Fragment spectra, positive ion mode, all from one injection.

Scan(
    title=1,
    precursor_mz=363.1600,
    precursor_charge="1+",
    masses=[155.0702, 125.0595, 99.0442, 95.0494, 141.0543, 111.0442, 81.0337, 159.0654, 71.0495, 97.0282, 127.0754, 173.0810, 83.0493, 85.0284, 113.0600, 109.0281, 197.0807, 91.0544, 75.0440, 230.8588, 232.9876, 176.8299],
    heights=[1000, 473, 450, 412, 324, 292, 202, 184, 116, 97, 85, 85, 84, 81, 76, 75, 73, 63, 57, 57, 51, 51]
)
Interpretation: By mass alone: 155.0702 C8H11O3+, 127.0754 C7H11O2+, 113.0600 C6H9O2+, 111.0442 C6H7O2+, 99.0442 C5H7O2+, 97.0282 C5H5O2+, 95.0494 C6H7O+, 91.0544 C7H7+, 85.0284 C4H5O2+, 83.0493 C5H7O+, 81.0337 C5H5O+, 75.0440 C3H7O2+, 71.0495 C4H7O+. Tentative formulas, best first: C23H23O4+ (97% of fragment height). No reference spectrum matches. It comes off at 5.5 min.

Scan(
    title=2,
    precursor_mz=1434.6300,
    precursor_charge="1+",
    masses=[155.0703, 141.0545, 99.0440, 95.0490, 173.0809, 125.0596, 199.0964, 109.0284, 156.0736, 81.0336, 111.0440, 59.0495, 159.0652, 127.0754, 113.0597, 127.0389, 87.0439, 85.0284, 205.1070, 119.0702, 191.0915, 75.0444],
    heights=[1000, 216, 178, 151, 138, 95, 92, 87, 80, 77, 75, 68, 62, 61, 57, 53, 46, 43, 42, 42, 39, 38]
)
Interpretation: By mass alone: 155.0703 C8H11O3+, 141.0545 C7H9O3+, 127.0754 C7H11O2+, 127.0389 C6H7O3+, 125.0596 C7H9O2+, 113.0597 C6H9O2+, 111.0440 C6H7O2+, 109.0284 C6H5O2+, 99.0440 C5H7O2+, 95.0490 C6H7O+, 81.0336 C5H5O+, 59.0495 C3H7O+. No formula scored well. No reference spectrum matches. It comes off at 5.6 min.

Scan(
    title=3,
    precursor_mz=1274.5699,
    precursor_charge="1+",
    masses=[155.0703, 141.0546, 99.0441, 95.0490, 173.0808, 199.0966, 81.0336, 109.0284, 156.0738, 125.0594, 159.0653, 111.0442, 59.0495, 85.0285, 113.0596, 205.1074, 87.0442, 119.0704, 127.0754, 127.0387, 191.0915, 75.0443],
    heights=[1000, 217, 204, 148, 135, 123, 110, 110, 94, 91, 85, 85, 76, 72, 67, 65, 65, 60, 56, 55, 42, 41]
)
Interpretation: By mass alone: 159.0653 C7H11O4+, 155.0703 C8H11O3+, 141.0546 C7H9O3+, 127.0754 C7H11O2+, 119.0704 C5H11O3+, 113.0596 C6H9O2+, 111.0442 C6H7O2+, 109.0284 C6H5O2+, 99.0441 C5H7O2+, 95.0490 C6H7O+, 87.0442 C4H7O2+, 85.0285 C4H5O2+, 81.0336 C5H5O+, 59.0495 C3H7O+. No formula scored well. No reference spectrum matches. It comes off at 5.4 min.

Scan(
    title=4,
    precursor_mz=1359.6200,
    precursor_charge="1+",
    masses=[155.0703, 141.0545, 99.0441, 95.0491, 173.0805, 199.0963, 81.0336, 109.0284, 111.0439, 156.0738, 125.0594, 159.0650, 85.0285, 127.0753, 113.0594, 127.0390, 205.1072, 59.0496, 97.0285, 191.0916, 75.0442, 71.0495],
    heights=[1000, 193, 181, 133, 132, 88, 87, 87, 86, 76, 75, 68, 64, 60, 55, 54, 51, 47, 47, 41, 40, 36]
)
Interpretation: By mass alone: 155.0703 C8H11O3+, 141.0545 C7H9O3+, 127.0753 C7H11O2+, 127.0390 C6H7O3+, 111.0439 C6H7O2+, 109.0284 C6H5O2+, 99.0441 C5H7O2+, 95.0491 C6H7O+, 85.0285 C4H5O2+, 81.0336 C5H5O+. No formula scored well. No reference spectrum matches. It comes off at 5.4 min.

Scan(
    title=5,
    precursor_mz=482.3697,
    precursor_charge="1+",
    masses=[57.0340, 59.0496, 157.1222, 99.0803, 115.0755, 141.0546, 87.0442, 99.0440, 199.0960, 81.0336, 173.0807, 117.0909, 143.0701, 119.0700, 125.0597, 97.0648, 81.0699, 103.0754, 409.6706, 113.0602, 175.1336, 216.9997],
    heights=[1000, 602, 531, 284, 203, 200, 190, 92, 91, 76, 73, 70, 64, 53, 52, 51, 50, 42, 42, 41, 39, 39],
    annotation=["C3H5O+", "C3H7O+", "C9H17O2+", "C6H11O+", "C6H11O2+", "C7H9O3+", "C4H7O2+", "C5H7O2+", "C10H15O4+", "C5H5O+", "C8H13O4+", "C6H13O2+", "C7H11O3+", "C5H11O3+", "C7H9O2+", "C6H9O+", "C6H9+", "C5H11O2+", "", "C6H9O2+", "", ""]
)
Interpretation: Ion C24H52NO8+, likely [M+NH4]+ of C24H48O8; structure open. It comes off at 5.5 min.
Ranked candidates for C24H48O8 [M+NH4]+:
- 0.14 C=CCOCC(C)OCC(C)OCC(C)OCC(C)OCC(C)OCC(C)OCC(C)O (in silico)
- 0.04 C=CCOC(C)COC(C)COC(C)COC(C)COC(C)COC(C)COC(C)CO (in silico)
- 0.04 1,5,9,13,17,21,25,29-octaoxacyclodotriacontane, C1COCCCOCCCOCCCOCCCOCCCOCCCOCCCOC1
- 0.78 something else

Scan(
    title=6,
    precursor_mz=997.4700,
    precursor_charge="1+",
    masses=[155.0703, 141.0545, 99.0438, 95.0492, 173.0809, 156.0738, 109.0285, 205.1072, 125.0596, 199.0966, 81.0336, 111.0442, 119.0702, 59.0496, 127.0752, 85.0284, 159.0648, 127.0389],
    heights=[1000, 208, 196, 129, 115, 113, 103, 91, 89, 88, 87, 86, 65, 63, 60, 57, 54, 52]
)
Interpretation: By mass alone: 155.0703 C8H11O3+, 141.0545 C7H9O3+, 127.0752 C7H11O2+, 127.0389 C6H7O3+, 125.0596 C7H9O2+, 119.0702 C5H11O3+, 111.0442 C6H7O2+, 109.0285 C6H5O2+, 95.0492 C6H7O+, 85.0284 C4H5O2+, 81.0336 C5H5O+, 59.0496 C3H7O+. No formula scored well. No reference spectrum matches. It comes off at 5.7 min.

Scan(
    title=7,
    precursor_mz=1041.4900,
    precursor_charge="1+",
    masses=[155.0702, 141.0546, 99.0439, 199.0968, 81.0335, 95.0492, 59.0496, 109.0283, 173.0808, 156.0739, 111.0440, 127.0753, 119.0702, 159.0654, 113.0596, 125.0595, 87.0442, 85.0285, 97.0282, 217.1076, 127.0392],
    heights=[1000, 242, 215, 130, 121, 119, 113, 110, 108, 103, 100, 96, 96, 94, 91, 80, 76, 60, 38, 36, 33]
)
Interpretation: By mass alone: 155.0702 C8H11O3+, 141.0546 C7H9O3+, 127.0753 C7H11O2+, 125.0595 C7H9O2+, 119.0702 C5H11O3+, 113.0596 C6H9O2+, 111.0440 C6H7O2+, 109.0283 C6H5O2+, 99.0439 C5H7O2+, 95.0492 C6H7O+, 87.0442 C4H7O2+, 85.0285 C4H5O2+, 81.0335 C5H5O+, 59.0496 C3H7O+. No formula scored well. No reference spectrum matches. It comes off at 5.4 min.

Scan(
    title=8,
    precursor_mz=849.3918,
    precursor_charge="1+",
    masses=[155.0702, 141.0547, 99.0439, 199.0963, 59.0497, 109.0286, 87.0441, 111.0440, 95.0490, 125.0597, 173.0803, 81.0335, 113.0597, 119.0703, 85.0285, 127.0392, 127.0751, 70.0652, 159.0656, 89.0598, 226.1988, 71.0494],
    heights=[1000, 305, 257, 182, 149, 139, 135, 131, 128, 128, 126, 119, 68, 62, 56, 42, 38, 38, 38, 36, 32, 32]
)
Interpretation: By mass alone: 155.0702 C8H11O3+, 141.0547 C7H9O3+, 125.0597 C7H9O2+, 119.0703 C5H11O3+, 113.0597 C6H9O2+, 111.0440 C6H7O2+, 109.0286 C6H5O2+, 99.0439 C5H7O2+, 95.0490 C6H7O+, 87.0441 C4H7O2+, 85.0285 C4H5O2+, 81.0335 C5H5O+, 59.0497 C3H7O+. No formula scored well. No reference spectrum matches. It comes off at 5.4 min.

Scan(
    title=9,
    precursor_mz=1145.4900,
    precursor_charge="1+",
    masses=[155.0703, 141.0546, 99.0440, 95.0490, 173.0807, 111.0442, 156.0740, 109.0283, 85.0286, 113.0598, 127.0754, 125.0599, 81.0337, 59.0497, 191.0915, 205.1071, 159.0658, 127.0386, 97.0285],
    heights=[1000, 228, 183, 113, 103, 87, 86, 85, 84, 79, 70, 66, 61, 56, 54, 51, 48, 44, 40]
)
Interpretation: By mass alone: 155.0703 C8H11O3+, 141.0546 C7H9O3+, 127.0754 C7H11O2+, 125.0599 C7H9O2+, 113.0598 C6H9O2+, 111.0442 C6H7O2+, 109.0283 C6H5O2+, 99.0440 C5H7O2+, 95.0490 C6H7O+, 85.0286 C4H5O2+, 81.0337 C5H5O+, 59.0497 C3H7O+. No formula scored well. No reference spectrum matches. It comes off at 5.4 min.

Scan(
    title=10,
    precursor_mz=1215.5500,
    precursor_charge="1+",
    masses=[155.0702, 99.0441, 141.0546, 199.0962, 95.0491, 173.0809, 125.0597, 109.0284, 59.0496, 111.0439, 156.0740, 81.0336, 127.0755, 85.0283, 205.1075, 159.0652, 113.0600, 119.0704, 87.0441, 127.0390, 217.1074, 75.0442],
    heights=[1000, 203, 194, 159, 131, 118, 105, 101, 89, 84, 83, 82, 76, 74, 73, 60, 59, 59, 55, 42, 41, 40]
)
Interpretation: By mass alone: 155.0702 C8H11O3+, 141.0546 C7H9O3+, 127.0755 C7H11O2+, 125.0597 C7H9O2+, 119.0704 C5H11O3+, 113.0600 C6H9O2+, 111.0439 C6H7O2+, 109.0284 C6H5O2+, 99.0441 C5H7O2+, 95.0491 C6H7O+, 87.0441 C4H7O2+, 85.0283 C4H5O2+, 81.0336 C5H5O+, 59.0496 C3H7O+. No formula scored well. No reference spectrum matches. It comes off at 5.6 min.

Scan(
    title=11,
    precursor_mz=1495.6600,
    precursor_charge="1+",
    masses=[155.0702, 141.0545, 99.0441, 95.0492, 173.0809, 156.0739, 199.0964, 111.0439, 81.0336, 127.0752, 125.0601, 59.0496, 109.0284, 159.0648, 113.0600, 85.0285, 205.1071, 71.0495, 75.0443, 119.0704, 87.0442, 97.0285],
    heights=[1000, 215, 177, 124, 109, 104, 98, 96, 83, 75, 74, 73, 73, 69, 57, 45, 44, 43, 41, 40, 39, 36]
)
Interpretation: By mass alone: 155.0702 C8H11O3+, 141.0545 C7H9O3+, 127.0752 C7H11O2+, 125.0601 C7H9O2+, 113.0600 C6H9O2+, 111.0439 C6H7O2+, 109.0284 C6H5O2+, 99.0441 C5H7O2+, 95.0492 C6H7O+, 81.0336 C5H5O+, 59.0496 C3H7O+. No formula scored well. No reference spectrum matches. It comes off at 5.4 min.

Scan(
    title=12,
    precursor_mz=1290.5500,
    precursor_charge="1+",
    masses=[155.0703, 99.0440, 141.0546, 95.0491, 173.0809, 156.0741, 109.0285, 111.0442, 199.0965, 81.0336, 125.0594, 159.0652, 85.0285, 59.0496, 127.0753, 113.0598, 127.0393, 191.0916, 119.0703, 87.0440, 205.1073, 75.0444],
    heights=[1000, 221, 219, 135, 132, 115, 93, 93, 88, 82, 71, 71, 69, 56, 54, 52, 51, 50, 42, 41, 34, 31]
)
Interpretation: By mass alone: 155.0703 C8H11O3+, 141.0546 C7H9O3+, 127.0753 C7H11O2+, 127.0393 C6H7O3+, 113.0598 C6H9O2+, 111.0442 C6H7O2+, 109.0285 C6H5O2+, 99.0440 C5H7O2+, 95.0491 C6H7O+, 85.0285 C4H5O2+, 81.0336 C5H5O+, 59.0496 C3H7O+. No formula scored well. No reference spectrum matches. It comes off at 5.4 min.

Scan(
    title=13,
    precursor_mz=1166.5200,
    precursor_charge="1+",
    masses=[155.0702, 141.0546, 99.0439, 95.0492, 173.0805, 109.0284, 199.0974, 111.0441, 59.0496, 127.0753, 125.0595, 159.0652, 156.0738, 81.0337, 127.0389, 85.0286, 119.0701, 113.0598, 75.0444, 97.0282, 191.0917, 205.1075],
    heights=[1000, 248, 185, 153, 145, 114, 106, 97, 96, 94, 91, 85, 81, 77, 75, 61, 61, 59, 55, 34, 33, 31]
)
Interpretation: By mass alone: 155.0702 C8H11O3+, 141.0546 C7H9O3+, 127.0753 C7H11O2+, 127.0389 C6H7O3+, 125.0595 C7H9O2+, 119.0701 C5H11O3+, 113.0598 C6H9O2+, 111.0441 C6H7O2+, 109.0284 C6H5O2+, 99.0439 C5H7O2+, 95.0492 C6H7O+, 85.0286 C4H5O2+, 81.0337 C5H5O+, 75.0444 C3H7O2+, 59.0496 C3H7O+. No formula scored well. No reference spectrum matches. It comes off at 5.4 min.

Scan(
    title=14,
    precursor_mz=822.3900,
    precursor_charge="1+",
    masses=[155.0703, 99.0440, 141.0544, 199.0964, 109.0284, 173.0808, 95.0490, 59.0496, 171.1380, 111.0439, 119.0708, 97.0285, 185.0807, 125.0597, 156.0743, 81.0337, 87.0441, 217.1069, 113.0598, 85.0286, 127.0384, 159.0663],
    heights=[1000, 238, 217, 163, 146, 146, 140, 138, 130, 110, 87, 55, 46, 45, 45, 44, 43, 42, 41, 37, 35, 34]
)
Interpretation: By mass alone: 171.1380 C10H19O2+, 155.0703 C8H11O3+, 119.0708 C5H11O3+, 111.0439 C6H7O2+, 109.0284 C6H5O2+, 99.0440 C5H7O2+, 97.0285 C5H5O2+, 95.0490 C6H7O+, 59.0496 C3H7O+. No formula scored well. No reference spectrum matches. It comes off at 5.3 min.

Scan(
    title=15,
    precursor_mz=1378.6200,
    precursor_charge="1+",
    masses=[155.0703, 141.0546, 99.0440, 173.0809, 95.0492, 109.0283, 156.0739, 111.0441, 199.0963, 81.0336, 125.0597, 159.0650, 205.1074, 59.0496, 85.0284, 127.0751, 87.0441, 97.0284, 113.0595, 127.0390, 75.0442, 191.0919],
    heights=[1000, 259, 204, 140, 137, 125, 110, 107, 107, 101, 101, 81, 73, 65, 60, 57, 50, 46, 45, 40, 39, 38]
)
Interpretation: By mass alone: 155.0703 C8H11O3+, 141.0546 C7H9O3+, 125.0597 C7H9O2+, 111.0441 C6H7O2+, 109.0283 C6H5O2+, 99.0440 C5H7O2+, 95.0492 C6H7O+, 87.0441 C4H7O2+, 85.0284 C4H5O2+, 81.0336 C5H5O+, 59.0496 C3H7O+. No formula scored well. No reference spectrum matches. It comes off at 5.4 min.

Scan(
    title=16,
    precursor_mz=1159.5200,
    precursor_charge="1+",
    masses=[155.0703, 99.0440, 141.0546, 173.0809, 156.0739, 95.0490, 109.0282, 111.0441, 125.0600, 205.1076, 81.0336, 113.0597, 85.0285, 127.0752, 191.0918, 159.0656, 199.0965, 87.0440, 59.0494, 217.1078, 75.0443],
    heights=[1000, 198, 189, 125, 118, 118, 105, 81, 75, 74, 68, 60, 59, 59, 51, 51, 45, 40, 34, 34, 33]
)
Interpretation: By mass alone: 155.0703 C8H11O3+, 141.0546 C7H9O3+, 127.0752 C7H11O2+, 125.0600 C7H9O2+, 113.0597 C6H9O2+, 111.0441 C6H7O2+, 99.0440 C5H7O2+, 95.0490 C6H7O+, 85.0285 C4H5O2+, 81.0336 C5H5O+. No formula scored well. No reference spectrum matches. It comes off at 5.5 min.

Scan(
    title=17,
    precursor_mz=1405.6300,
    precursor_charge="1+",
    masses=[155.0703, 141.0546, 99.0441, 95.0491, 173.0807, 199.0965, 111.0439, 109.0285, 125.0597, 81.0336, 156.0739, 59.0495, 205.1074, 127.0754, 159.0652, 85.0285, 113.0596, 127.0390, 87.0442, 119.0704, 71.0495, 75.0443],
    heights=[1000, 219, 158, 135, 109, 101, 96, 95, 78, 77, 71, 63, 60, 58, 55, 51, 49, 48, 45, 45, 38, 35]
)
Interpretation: By mass alone: 155.0703 C8H11O3+, 141.0546 C7H9O3+, 127.0754 C7H11O2+, 125.0597 C7H9O2+, 111.0439 C6H7O2+, 109.0285 C6H5O2+, 99.0441 C5H7O2+, 95.0491 C6H7O+, 85.0285 C4H5O2+, 81.0336 C5H5O+, 59.0495 C3H7O+. No formula scored well. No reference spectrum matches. It comes off at 5.4 min.

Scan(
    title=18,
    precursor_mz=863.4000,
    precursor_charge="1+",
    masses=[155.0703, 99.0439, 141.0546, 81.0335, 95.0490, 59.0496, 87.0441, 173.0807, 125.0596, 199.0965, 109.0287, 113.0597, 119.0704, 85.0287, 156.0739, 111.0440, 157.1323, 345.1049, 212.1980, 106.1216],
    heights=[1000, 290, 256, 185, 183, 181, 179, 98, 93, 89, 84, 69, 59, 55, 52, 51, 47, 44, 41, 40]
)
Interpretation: By mass alone: 155.0703 C8H11O3+, 141.0546 C7H9O3+, 125.0596 C7H9O2+, 119.0704 C5H11O3+, 113.0597 C6H9O2+, 111.0440 C6H7O2+, 109.0287 C6H5O2+, 99.0439 C5H7O2+, 95.0490 C6H7O+, 87.0441 C4H7O2+, 85.0287 C4H5O2+, 81.0335 C5H5O+, 59.0496 C3H7O+. No formula scored well. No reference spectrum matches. It comes off at 5.7 min.

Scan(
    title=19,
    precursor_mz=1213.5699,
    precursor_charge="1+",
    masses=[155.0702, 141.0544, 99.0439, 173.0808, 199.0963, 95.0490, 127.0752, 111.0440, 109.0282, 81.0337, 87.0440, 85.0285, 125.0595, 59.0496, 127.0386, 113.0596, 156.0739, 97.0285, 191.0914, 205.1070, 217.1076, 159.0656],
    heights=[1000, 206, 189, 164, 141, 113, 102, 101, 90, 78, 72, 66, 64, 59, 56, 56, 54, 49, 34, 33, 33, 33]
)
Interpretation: By mass alone: 155.0702 C8H11O3+, 141.0544 C7H9O3+, 127.0752 C7H11O2+, 125.0595 C7H9O2+, 113.0596 C6H9O2+, 111.0440 C6H7O2+, 109.0282 C6H5O2+, 99.0439 C5H7O2+, 95.0490 C6H7O+, 87.0440 C4H7O2+, 85.0285 C4H5O2+, 81.0337 C5H5O+, 59.0496 C3H7O+. No formula scored well. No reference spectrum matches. It comes off at 5.7 min.

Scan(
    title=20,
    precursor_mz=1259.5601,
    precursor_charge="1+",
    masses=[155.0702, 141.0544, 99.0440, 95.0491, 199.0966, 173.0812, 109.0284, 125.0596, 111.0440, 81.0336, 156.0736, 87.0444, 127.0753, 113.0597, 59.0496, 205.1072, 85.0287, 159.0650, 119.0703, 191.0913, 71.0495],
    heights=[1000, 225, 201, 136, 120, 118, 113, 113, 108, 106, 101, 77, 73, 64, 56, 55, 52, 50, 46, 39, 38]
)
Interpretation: By mass alone: 155.0702 C8H11O3+, 127.0753 C7H11O2+, 125.0596 C7H9O2+, 113.0597 C6H9O2+, 111.0440 C6H7O2+, 109.0284 C6H5O2+, 99.0440 C5H7O2+, 95.0491 C6H7O+, 87.0444 C4H7O2+, 85.0287 C4H5O2+, 81.0336 C5H5O+, 59.0496 C3H7O+. No formula scored well. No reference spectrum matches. It comes off at 5.7 min.

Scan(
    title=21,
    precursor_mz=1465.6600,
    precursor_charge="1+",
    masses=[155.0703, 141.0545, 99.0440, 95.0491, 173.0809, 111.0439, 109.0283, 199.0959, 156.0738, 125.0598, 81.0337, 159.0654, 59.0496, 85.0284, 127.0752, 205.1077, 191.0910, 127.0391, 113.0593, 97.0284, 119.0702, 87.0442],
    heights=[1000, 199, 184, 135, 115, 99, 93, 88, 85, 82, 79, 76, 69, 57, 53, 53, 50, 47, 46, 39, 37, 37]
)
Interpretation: By mass alone: 155.0703 C8H11O3+, 141.0545 C7H9O3+, 127.0752 C7H11O2+, 125.0598 C7H9O2+, 111.0439 C6H7O2+, 109.0283 C6H5O2+, 99.0440 C5H7O2+, 95.0491 C6H7O+, 85.0284 C4H5O2+, 81.0337 C5H5O+, 59.0496 C3H7O+. No formula scored well. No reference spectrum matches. It comes off at 5.5 min.

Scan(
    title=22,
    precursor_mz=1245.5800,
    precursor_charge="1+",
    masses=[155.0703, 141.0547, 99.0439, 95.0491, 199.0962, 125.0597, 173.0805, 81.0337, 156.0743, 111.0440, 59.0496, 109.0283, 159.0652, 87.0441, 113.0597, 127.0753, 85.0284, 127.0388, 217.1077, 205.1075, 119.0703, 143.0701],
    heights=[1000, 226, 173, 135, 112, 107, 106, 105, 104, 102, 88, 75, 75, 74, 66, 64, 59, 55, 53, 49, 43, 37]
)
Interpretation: By mass alone: 155.0703 C8H11O3+, 141.0547 C7H9O3+, 127.0753 C7H11O2+, 127.0388 C6H7O3+, 125.0597 C7H9O2+, 113.0597 C6H9O2+, 111.0440 C6H7O2+, 109.0283 C6H5O2+, 99.0439 C5H7O2+, 95.0491 C6H7O+, 87.0441 C4H7O2+, 85.0284 C4H5O2+, 81.0337 C5H5O+, 59.0496 C3H7O+. No formula scored well. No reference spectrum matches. It comes off at 5.7 min.

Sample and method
Sample origin: Homo sapiens
MS platform: Q Exactive
Preparation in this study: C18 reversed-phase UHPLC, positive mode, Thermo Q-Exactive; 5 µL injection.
Sample metadata: time: 19:00; method: C18 reversed-phase, positive mode, Q Exactive
Dataset: SEED - - part 1 Jan 2018
